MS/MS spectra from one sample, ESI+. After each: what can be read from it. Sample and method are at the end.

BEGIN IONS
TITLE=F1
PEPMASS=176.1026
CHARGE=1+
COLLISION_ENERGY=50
70.0651 100 C4H8N+ (loss of C2H6N2O3)
82.8638 11
113.0709 68 C5H9N2O+ (loss of CH5NO2)
159.0765 81 C6H11N2O3+ (loss of NH3)
END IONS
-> [M+H]+ of C6H13N3O3, probably Citrulline, NC(=O)NCCCC(N)C(=O)O. Class: Carboxylic acids and derivatives. Estimated probability 0.80. RT 10.9 min.
Ranked candidates for C6H13N3O3 [M+H]+: 0.80 Citrulline, NC(=O)NCCCC(N)C(=O)O; 0.20 none of these

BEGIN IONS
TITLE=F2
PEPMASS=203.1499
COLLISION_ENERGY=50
46.0651 58 C2H8N+ (loss of C6H11N3O2)
70.0652 100 C4H8N+ (loss of C4H11N3O2)
71.0604 36 C3H7N2+ (loss of C5H12N2O2)
75.8998 31
88.0871 37 C3H10N3+ (loss of C5H9NO2)
112.1120 83 C7H14N+ (loss of CH5N3O2)
116.0718 40
203.1494 33 C8H19N4O2+ precursor
END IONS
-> Ion C8H19N4O2+, likely [M+H]+ of C8H18N4O2; structure open. Class: Carboxylic acids and derivatives. Estimated probability 0.72. RT 10.9 min.

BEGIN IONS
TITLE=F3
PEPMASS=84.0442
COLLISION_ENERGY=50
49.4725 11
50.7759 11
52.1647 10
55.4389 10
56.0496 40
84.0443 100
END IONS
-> The ion is C4H6NO+. A better scan would help confirm this. RT 10.9 min.

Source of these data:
Sample origin: Homo sapiens (uninfected)
Acquired on: Thermo Orbitrap Exploris 240
Health: uninfected
Treatment: vehicle (DMSO)
Time: 12 h
Material: red blood cells
Run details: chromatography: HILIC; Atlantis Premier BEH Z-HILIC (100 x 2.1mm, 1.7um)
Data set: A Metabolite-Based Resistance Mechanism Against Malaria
